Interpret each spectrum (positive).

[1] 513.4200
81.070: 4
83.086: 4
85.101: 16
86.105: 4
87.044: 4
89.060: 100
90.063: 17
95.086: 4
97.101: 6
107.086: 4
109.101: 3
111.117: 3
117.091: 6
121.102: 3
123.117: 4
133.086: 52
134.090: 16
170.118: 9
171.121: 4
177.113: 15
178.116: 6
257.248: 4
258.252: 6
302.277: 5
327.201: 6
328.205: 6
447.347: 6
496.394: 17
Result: Best ion formula, uncertain: C26H58NO8+. The selected precursor is its M+1 isotope peak. Elutes at 10.9 min.

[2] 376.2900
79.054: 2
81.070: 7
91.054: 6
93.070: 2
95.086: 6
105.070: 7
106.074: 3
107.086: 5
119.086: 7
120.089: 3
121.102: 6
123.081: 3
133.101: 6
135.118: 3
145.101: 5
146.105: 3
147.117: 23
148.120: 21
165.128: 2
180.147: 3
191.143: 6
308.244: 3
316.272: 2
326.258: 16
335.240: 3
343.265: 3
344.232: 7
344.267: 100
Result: Low-mass fragments fit 147.117 C11H15+, 145.101 C11H13+, 133.101 C10H13+, 121.102 C9H13+, 119.086 C9H11+, 107.086 C8H11+, 105.070 C8H9+, 95.086 C7H11+, 91.054 C7H7+, 81.070 C6H9+. Elutes at 11.3 min.

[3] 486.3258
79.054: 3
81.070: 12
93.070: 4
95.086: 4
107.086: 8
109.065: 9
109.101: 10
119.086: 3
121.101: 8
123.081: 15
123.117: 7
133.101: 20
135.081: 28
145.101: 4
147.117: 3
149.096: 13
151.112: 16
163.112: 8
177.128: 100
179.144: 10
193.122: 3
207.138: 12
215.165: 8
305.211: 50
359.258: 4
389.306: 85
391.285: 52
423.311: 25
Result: Best ion formula, uncertain: C26H48NO5S+. Elutes at 11.2 min.
Fragment ions: 81.070 = C6H9+; 93.070 = C7H9+; 95.086 = C7H11+; 107.086 = C8H11+; 109.065 = C7H9O+; 109.101 = C8H13+; 121.101 = C9H13+; 123.081 = C8H11O+; 123.117 = C9H15+; 133.101 = C10H13+; 135.081 = C9H11O+; 149.096 = C10H13O+; 151.112 = C10H15O+; 163.112 = C11H15O+; 177.128 = C12H17O+; 179.144 = C12H19O+; 207.138 = C13H19O2+; 215.165 = C12H23O3+; 305.211 = C19H29O3+; 359.258 = C23H35O3+; 389.306 = C25H41O3+ loss of CH7NO2S; 391.285 = C24H39O4+ loss of C2H9NOS; 423.311 = C25H43O5+ loss of CH5NS

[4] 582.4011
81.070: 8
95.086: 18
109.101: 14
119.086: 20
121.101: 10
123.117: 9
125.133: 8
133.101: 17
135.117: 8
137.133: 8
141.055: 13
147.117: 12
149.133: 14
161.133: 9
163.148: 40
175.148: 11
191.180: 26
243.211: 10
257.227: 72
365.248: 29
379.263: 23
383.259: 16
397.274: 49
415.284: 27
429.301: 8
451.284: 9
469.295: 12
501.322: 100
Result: Best ion formula, uncertain: C32H56NO8+. Elutes at 11.5 min.
Fragment ions: 81.070 = C6H9+; 95.086 = C7H11+; 109.101 = C8H13+; 119.086 = C9H11+; 121.101 = C9H13+; 123.117 = C9H15+; 125.133 = C9H17+; 133.101 = C10H13+; 135.117 = C10H15+; 137.133 = C10H17+; 141.055 = C7H9O3+; 147.117 = C11H15+; 149.133 = C11H17+; 161.133 = C12H17+; 163.148 = C12H19+; 175.148 = C13H19+; 191.180 = C14H23+; 243.211 = C18H27+; 257.227 = C19H29+; 451.284 = C29H39O4+; 469.295 = C29H41O5+; 501.322 = C30H45O6+ loss of C2H11NO2

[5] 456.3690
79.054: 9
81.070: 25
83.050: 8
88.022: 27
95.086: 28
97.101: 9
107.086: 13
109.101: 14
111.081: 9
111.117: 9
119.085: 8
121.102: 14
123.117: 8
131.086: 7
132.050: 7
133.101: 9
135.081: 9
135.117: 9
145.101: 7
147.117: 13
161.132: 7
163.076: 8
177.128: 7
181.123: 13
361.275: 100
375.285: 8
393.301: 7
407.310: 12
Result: Best ion formula, uncertain: C26H50NO5+. Elutes at 11.4 min.
Fragment ions: 79.054 = C6H7+; 81.070 = C6H9+; 83.050 = C5H7O+; 95.086 = C7H11+; 97.101 = C7H13+; 107.086 = C8H11+; 109.101 = C8H13+; 111.081 = C7H11O+; 111.117 = C8H15+; 119.085 = C9H11+; 121.102 = C9H13+; 123.117 = C9H15+; 131.086 = C10H11+; 133.101 = C10H13+; 135.081 = C9H11O+; 135.117 = C10H15+; 145.101 = C11H13+; 147.117 = C11H15+; 161.132 = C12H17+; 163.076 = C10H11O2+; 177.128 = C12H17O+; 181.123 = C11H17O2+; 361.275 = C23H37O3+ loss of C3H13NO2; 393.301 = C24H41O4+ loss of C2H9NO

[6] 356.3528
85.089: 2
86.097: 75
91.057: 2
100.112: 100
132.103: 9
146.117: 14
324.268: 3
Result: Likely 2-(hexadecylamino)-4-methylpentanoic acid, CCCCCCCCCCCCCCCCNC(CC(C)C)C(=O)O or a close isomer (C22H45NO2, [M+H]+). Elutes at 12.6 min.
Fragment ions: 86.097 = C5H12N+; 100.112 = C6H14N+; 132.103 = C6H14NO2+; 146.117 = C7H16NO2+
Structure candidates for C22H45NO2 [M+H]+, most likely first: 2-(hexadecylamino)-4-methylpentanoic acid, CCCCCCCCCCCCCCCCNC(CC(C)C)C(=O)O 40%; 2-(hexadecylamino)-3-methylpentanoic acid, CCCCCCCCCCCCCCCCNC(C(=O)O)C(C)CC 30%; something else 30%

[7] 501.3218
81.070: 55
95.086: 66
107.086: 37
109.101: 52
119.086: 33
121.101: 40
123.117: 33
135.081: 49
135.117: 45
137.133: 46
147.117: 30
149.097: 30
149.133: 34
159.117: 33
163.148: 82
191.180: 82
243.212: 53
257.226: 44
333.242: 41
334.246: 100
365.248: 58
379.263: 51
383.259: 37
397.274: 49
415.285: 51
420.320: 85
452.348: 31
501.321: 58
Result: Ion formula C30H45O6+; adduct and structure open. Elutes at 11.5 min.
Fragment ions: 81.070 = C6H9+; 95.086 = C7H11+; 107.086 = C8H11+; 109.101 = C8H13+; 119.086 = C9H11+; 121.101 = C9H13+; 123.117 = C9H15+; 135.081 = C9H11O+; 135.117 = C10H15+; 137.133 = C10H17+; 147.117 = C11H15+; 149.097 = C10H13O+; 149.133 = C11H17+; 159.117 = C12H15+; 163.148 = C12H19+; 191.180 = C14H23+; 243.212 = C18H27+; 257.226 = C19H29+; 333.242 = C21H33O3+; 365.248 = C25H33O2+; 379.263 = C26H35O2+; 383.259 = C25H35O3+; 397.274 = C26H37O3+; 415.285 = C26H39O4+ loss of C4H6O2; 501.321 = C30H45O6+ (precursor)

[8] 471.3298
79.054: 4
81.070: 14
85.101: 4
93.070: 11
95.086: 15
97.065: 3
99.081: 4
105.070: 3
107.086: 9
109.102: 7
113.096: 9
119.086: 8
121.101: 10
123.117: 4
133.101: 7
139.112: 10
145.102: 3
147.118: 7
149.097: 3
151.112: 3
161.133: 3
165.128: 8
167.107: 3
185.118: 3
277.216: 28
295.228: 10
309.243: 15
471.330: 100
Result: Ion formula C24H48NaO7+; adduct and structure open. Likely class: Carboxylic acids and derivatives. Another ion of the same compound would help confirm this. Elutes at 11.3 min.
Fragment ions: 79.054 = C6H7+; 81.070 = C6H9+; 85.101 = C6H13+; 93.070 = C7H9+; 95.086 = C7H11+; 97.065 = C6H9O+; 99.081 = C6H11O+; 105.070 = C8H9+; 107.086 = C8H11+; 109.102 = C8H13+; 113.096 = C7H13O+; 119.086 = C9H11+; 121.101 = C9H13+; 123.117 = C9H15+; 133.101 = C10H13+; 139.112 = C9H15O+; 145.102 = C11H13+; 147.118 = C11H15+; 149.097 = C10H13O+; 151.112 = C10H15O+; 161.133 = C12H17+; 165.128 = C11H17O+; 167.107 = C10H15O2+; 185.118 = C10H17O3+; 471.330 = C24H48NaO7+ (precursor)

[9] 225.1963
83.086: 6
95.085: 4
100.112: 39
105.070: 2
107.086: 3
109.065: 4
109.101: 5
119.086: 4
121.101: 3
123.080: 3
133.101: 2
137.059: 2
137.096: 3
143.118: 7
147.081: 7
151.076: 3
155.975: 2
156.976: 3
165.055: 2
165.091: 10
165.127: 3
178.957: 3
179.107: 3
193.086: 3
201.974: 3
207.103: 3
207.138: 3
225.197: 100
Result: Likely Dicyclohexylurea, O=C(NC1CCCCC1)NC1CCCCC1 or a close isomer (C13H24N2O, [M+H]+). Elutes at 13.5 min.
Fragment ions: 83.086 = C6H11+; 95.085 = C7H11+; 100.112 = C6H14N+; 105.070 = C8H9+; 107.086 = C8H11+; 109.065 = C7H9O+; 109.101 = C8H13+; 119.086 = C9H11+; 121.101 = C9H13+; 123.080 = C8H11O+; 133.101 = C10H13+ loss of C3H12N2O; 137.096 = C9H13O+ loss of C4H12N2; 143.118 = C7H15N2O+ loss of C6H10; 165.127 = C11H17O+ loss of C2H8N2; 225.197 = C13H25N2O+ (precursor)
Structure candidates for C13H24N2O [M+H]+, most likely first: Dicyclohexylurea, O=C(NC1CCCCC1)NC1CCCCC1 43%; something else 57%

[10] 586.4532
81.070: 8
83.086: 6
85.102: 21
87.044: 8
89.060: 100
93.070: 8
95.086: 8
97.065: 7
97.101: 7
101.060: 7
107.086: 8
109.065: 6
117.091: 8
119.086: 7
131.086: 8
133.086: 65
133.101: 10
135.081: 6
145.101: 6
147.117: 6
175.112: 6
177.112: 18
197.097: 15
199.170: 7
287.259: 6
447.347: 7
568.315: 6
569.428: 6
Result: Tentatively CCCCCCCCCCCOCCOCCOCCOCCOCCOCCOCCOCCOCCO or a related isomer (C29H60O10, [M+NH4]+). Elutes at 10.6 min.
Fragment ions: 81.070 = C6H9+; 83.086 = C6H11+; 85.102 = C6H13+; 87.044 = C4H7O2+; 89.060 = C4H9O2+; 93.070 = C7H9+; 95.086 = C7H11+; 97.065 = C6H9O+; 97.101 = C7H13+; 101.060 = C5H9O2+; 107.086 = C8H11+; 109.065 = C7H9O+; 117.091 = C6H13O2+; 119.086 = C9H11+; 131.086 = C10H11+; 133.086 = C6H13O3+; 133.101 = C10H13+; 135.081 = C9H11O+; 145.101 = C11H13+; 147.117 = C11H15+; 175.112 = C12H15O+; 177.112 = C8H17O4+; 197.097 = C14H13O+; 199.170 = C12H23O2+; 287.259 = C17H35O3+; 569.428 = C29H61O10+ loss of NH3
Structure candidates for C29H60O10 [M+NH4]+, most likely first: CCCCCCCCCCCOCCOCCOCCOCCOCCOCCOCCOCCOCCO 50%; something else 50%

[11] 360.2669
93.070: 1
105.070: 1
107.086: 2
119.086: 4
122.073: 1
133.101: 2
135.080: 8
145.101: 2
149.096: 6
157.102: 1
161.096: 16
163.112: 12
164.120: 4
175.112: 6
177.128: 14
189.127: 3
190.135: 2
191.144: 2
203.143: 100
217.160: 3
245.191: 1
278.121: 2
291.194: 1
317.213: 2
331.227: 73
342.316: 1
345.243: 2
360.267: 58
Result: Low-mass fragments fit 149.096 C10H13O+, 135.080 C9H11O+. Elutes at 11.8 min.

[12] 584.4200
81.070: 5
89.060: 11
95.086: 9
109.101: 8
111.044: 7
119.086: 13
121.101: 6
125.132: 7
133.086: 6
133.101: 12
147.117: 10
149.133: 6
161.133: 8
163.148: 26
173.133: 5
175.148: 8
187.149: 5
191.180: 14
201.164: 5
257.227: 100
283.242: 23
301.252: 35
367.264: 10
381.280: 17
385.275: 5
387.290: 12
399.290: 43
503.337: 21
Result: Low-mass fragments fit 173.133 C13H17+, 163.148 C12H19+, 161.133 C12H17+, 149.133 C11H17+, 147.117 C11H15+, 133.101 C10H13+, 133.086 C6H13O3+, 125.132 C9H17+, 121.101 C9H13+, 119.086 C9H11+, 111.044 C6H7O2+, 109.101 C8H13+, 95.086 C7H11+, 89.060 C4H9O2+. Elutes at 11.3 min.

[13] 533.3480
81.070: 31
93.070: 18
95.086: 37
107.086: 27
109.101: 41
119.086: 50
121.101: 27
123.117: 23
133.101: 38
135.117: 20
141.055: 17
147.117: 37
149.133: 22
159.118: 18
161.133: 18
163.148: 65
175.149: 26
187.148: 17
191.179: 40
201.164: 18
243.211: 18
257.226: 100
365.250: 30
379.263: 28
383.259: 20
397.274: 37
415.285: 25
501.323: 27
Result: Likely formula C31H48O7 ([M+H]+, ion C31H49O7+). Elutes at 11.5 min.
Fragment ions: 81.070 = C6H9+; 93.070 = C7H9+; 95.086 = C7H11+; 107.086 = C8H11+; 109.101 = C8H13+; 119.086 = C9H11+; 121.101 = C9H13+; 123.117 = C9H15+; 133.101 = C10H13+; 135.117 = C10H15+; 141.055 = C7H9O3+; 147.117 = C11H15+; 149.133 = C11H17+; 159.118 = C12H15+; 161.133 = C12H17+; 163.148 = C12H19+; 175.149 = C13H19+; 187.148 = C14H19+; 191.179 = C14H23+; 201.164 = C15H21+; 243.211 = C18H27+; 257.226 = C19H29+; 383.259 = C25H35O3+; 397.274 = C26H37O3+; 415.285 = C26H39O4+; 501.323 = C30H45O6+ loss of CH4O

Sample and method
Source given for the study: environmental samples
Mass spectrometer: Q Exactive
Setting: coral reef, Moorea
Extract: solid-phase extraction (PPL)
Material: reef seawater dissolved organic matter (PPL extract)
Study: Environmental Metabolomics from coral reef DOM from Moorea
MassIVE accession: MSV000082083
